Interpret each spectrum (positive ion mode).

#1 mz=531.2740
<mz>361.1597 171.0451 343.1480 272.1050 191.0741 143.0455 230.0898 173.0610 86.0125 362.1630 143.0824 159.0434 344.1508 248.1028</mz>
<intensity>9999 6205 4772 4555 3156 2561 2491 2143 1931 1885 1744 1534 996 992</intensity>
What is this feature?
Tentative formulas, best first: C28H39N2O8+ 0.10. RT = 1.8 min

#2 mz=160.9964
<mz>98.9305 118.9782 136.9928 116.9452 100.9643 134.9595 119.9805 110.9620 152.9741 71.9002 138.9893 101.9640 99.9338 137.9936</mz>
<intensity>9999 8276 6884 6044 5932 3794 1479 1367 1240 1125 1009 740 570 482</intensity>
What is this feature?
Reads as inorganic or metal-containing ion. RT = 0.3 min

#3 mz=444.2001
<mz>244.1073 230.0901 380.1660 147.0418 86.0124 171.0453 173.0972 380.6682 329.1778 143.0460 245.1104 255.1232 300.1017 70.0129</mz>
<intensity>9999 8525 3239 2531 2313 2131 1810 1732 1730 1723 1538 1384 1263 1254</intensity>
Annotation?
Tentative formulas, best first: C19H30N3O9+ 0.08. RT = 1.2 min

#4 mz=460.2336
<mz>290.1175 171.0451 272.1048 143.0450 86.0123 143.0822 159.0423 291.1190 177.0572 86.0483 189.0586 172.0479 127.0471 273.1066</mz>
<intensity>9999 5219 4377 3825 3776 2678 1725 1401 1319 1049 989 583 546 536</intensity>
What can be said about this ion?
Not annotated. RT = 1.8 min

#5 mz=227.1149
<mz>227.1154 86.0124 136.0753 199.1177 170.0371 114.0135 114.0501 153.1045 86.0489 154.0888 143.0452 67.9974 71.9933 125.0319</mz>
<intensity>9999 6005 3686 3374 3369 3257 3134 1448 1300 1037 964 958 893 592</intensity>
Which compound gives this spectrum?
Tentative formulas, best first: C9H15N4O3+ 0.77. The first would be C9H14N4O3 as [M+H]+. Under C9H15N4O3+: assigned ions: 199.1177 C8H15N4O2+, 136.0753 C8H10NO+. RT = 2.3 min

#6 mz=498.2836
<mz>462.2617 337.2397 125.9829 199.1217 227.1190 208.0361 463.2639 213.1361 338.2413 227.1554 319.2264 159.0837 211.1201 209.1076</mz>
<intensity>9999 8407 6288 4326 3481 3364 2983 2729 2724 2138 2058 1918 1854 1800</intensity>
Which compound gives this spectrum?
Neutral losses: 2 H2O to 462.2617. RT = 3.6 min

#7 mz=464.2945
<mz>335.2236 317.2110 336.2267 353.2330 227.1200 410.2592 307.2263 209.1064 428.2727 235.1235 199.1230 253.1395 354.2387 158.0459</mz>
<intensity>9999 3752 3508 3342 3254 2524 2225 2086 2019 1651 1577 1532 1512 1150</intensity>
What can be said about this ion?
Neutral losses: 2 H2O to 428.2727, 3 H2O to 410.2592. RT = 3.7 min

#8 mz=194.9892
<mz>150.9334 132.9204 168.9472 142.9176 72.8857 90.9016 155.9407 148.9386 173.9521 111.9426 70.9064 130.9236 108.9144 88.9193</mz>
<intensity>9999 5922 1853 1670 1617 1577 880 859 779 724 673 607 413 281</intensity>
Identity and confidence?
Reads as inorganic or metal-containing ion. RT = 0.1 min

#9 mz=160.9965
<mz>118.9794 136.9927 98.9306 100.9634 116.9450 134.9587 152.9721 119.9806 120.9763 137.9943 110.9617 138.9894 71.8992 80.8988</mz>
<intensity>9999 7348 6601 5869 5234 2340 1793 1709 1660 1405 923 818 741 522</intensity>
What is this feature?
Reads as inorganic or metal-containing ion. RT = 0.2 min

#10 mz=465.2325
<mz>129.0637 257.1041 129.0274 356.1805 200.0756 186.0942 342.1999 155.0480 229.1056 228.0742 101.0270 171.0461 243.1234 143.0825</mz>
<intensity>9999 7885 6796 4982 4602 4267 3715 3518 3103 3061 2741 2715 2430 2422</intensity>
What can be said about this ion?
Unassigned. RT = 1.2 min

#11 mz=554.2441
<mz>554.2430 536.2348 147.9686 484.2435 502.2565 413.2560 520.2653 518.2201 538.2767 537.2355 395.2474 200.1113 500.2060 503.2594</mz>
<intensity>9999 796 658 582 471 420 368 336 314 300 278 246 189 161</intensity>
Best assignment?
Neutral losses: H2O to 536.2348, 2 H2O to 518.2201. RT = 3.7 min

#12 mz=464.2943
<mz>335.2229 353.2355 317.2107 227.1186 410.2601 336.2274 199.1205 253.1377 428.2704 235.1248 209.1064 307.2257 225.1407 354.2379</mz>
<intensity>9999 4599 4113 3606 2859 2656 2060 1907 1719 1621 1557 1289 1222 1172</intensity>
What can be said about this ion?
Neutral losses: 2 H2O to 428.2704, 3 H2O to 410.2601. Tentative formulas, best first: C25H42N3O3S+ 0.23. RT = 3.7 min

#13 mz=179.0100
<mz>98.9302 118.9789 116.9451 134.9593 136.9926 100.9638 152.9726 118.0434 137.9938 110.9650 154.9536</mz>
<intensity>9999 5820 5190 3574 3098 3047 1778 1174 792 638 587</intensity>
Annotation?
Reads as inorganic or metal-containing ion. RT = 0.2 min

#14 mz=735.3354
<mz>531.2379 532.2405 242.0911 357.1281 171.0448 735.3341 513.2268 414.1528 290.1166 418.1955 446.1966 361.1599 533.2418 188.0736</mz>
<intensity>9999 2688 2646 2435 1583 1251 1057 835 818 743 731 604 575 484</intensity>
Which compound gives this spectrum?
Tentative formulas, best first: C36H51N2O14+ 0.60. The first would be C36H50N2O14 as [M+H]+. Under C36H51N2O14+: assigned ions: 414.1528 C22H24NO7+, 290.1166 C19H16NO2+, 171.0448 C11H7O2+. RT = 2.7 min

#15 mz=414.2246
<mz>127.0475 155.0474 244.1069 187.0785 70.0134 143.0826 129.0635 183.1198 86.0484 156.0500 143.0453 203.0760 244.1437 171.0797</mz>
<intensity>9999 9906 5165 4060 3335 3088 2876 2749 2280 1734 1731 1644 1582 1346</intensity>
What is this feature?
No annotation. RT = 1.7 min

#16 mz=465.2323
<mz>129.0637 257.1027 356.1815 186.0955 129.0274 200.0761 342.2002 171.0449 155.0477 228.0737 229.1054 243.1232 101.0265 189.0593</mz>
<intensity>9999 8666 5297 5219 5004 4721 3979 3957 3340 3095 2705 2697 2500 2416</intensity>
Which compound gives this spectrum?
Not annotated. RT = 1.1 min

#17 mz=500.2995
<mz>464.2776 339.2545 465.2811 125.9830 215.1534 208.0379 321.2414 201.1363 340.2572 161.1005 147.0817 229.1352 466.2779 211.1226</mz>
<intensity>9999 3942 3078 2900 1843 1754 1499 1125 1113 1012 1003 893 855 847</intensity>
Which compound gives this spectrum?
Neutral losses: 2 H2O to 464.2776. RT = 4.0 min

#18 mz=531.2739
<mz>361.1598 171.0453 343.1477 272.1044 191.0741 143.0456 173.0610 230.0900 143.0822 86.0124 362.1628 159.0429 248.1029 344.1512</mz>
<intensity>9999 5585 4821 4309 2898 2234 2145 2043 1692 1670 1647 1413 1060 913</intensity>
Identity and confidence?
Tentative formulas, best first: C28H39N2O8+ 0.08. RT = 1.6 min

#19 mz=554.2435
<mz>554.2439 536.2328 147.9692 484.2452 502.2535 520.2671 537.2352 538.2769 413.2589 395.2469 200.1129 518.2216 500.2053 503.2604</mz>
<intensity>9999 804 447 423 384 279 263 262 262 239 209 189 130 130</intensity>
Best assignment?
Neutral losses: H2O to 536.2328, 2 H2O to 518.2216. RT = 3.7 min

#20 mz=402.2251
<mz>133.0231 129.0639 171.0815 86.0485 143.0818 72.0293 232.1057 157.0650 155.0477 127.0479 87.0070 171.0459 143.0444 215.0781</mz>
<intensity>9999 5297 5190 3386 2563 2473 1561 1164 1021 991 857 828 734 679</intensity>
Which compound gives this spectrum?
Fragments with one fitting formula: 143.0444 C5H7N2O3+, 87.0070 C3H3O3+. RT = 1.5 min

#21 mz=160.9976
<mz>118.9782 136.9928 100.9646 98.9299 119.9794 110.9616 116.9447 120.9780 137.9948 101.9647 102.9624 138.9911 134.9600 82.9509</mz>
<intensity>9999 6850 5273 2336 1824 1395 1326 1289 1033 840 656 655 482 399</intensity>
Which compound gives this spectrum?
Reads as inorganic or metal-containing ion. RT = 0.2 min

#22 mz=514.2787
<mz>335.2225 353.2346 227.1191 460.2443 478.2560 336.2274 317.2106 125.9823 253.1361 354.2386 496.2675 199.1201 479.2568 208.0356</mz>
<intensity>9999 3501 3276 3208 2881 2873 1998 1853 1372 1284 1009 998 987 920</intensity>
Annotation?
Neutral losses: H2O to 496.2675, 2 H2O to 478.2560, 3 H2O to 460.2443. Tentative formulas, best first: C22H45NO10P+ 0.76. The first would be C22H44NO10P as [M+H]+. RT = 3.4 min

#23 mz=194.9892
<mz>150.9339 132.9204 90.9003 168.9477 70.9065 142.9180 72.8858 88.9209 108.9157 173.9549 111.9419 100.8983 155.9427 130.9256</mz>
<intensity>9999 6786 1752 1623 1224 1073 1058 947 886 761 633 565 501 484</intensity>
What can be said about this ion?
Reads as inorganic or metal-containing ion. RT = 0.1 min

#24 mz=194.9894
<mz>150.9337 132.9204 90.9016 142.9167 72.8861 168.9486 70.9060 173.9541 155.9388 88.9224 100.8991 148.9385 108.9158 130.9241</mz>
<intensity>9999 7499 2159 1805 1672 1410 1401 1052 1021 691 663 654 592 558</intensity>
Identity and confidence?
Reads as inorganic or metal-containing ion. RT = 0.0 min

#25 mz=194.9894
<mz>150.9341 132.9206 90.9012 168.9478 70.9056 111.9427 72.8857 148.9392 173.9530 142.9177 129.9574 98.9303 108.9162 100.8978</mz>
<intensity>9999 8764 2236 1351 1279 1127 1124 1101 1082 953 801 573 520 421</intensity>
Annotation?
Reads as inorganic or metal-containing ion. RT = 0.1 min

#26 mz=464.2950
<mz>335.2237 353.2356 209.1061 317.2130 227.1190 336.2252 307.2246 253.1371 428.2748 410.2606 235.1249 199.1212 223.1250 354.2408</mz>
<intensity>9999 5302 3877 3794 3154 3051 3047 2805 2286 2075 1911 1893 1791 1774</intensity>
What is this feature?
Neutral losses: 2 H2O to 428.2748, 3 H2O to 410.2606. RT = 3.7 min

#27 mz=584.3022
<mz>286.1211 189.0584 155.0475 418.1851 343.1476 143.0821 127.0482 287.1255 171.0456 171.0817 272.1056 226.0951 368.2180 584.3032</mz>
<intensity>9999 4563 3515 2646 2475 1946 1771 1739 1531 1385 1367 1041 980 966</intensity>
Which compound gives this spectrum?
Unknown. RT = 1.9 min

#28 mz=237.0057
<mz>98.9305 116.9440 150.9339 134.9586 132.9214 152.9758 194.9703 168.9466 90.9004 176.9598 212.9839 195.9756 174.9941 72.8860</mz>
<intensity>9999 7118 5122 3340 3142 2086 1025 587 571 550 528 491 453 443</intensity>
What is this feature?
Reads as inorganic or metal-containing ion. RT = 0.2 min

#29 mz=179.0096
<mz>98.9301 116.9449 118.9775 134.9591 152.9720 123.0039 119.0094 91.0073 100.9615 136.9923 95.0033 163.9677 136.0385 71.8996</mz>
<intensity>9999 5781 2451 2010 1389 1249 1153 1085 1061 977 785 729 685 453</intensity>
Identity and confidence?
Reads as inorganic or metal-containing ion. RT = 0.3 min

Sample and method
Organism: Paenibacillus peoriae
Mass spectrometer: impact HD
Medium: DSMZ medium 514
Setting: growth temperature 30 C
Extract: methanol
Strain: DSM 8320
Dataset: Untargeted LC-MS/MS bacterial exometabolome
Tags: Natural products
Accession: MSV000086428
